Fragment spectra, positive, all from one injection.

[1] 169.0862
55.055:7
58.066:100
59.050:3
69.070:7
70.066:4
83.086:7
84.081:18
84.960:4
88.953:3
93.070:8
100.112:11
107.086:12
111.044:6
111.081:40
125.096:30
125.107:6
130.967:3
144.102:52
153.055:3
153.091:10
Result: Neutral losses: CO2 to 125.096. Low-mass fragments fit 153.091 C9H13O2+, 125.096 C8H13O+, 111.081 C7H11O+, 111.044 C6H7O2+, 107.086 C8H11+, 93.070 C7H9+, 83.086 C6H11+, 69.070 C5H9+, 58.066 C3H8N+, 55.055 C4H7+. Formula: undetermined. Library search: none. Elutes at 1.0 min.

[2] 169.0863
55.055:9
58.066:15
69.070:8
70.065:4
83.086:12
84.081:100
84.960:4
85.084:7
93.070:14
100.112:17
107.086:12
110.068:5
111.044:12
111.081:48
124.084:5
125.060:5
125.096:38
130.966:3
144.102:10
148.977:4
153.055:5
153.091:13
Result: Neutral losses: CO2 to 125.096, C3H2O3 to 83.086. Low-mass fragments fit 153.055 C8H9O3+, 125.096 C8H13O+, 111.081 C7H11O+, 111.044 C6H7O2+, 107.086 C8H11+, 93.070 C7H9+, 83.086 C6H11+, 69.070 C5H9+, 58.066 C3H8N+, 55.055 C4H7+. Formula: undetermined. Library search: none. Elutes at 1.0 min.

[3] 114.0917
55.055:2 = C4H7+
56.937:1
57.034:2 = C3H5O+
57.938:1
58.029:5 = C2H4NO+
58.957:1
67.054:2 = C5H7+
68.050:2 = C4H6N+
69.070:10 = C5H9+
70.062:1
70.066:9 = C4H8N+
72.081:3 = C4H10N+
72.938:17
86.060:2 = C4H8NO+
90.948:2
96.019:1
96.081:5 = C6H10N+
97.065:3 = C6H9O+
114.092:100 = precursor
Result: C6H12NO+; most likely C6H11NO as [M+H]+. No structure assigned. Elutes at 1.0 min.

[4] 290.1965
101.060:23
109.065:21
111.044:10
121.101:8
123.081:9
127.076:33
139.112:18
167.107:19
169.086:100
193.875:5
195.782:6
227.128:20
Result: Best ion formula, uncertain: C14H28NO5+. Much of the strong signal is not assigned to this ion. Elutes at 1.1 min.

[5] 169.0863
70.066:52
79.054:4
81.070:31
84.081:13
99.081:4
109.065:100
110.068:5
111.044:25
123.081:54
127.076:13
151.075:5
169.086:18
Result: Neutral losses: C2H2O to 127.076, C2H4O2 to 109.065. Low-mass fragments fit 127.076 C7H11O2+, 111.044 C6H7O2+, 109.065 C7H9O+, 81.070 C6H9+. Formula: undetermined. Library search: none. Elutes at 1.0 min.

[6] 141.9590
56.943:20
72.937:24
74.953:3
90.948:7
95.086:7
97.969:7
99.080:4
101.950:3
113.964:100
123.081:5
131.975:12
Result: Probably not a sample metabolite as such: iron adduct ion, FeC3H4NO2+. Elutes at 1.0 min.

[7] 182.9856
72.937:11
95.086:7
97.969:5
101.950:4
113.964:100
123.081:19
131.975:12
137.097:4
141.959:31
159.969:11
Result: Likely inorganic or metal-containing ion. Elutes at 1.0 min.

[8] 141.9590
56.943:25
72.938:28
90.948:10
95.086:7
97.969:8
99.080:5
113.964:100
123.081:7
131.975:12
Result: Probably not a sample metabolite as such: iron adduct ion, FeC3H4NO2+. Elutes at 1.1 min.

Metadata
Organism or sample type: Homo sapiens
Mass spectrometer: Q Exactive
Preparation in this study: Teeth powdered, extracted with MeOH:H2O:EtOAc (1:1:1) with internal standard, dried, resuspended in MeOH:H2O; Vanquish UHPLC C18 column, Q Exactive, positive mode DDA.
Treatment: peroxymonosulfate bleaching
Material: tooth crown (enamel and dentin)
Method: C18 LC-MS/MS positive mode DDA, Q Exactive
Study: phase 3 300 human teeth samples
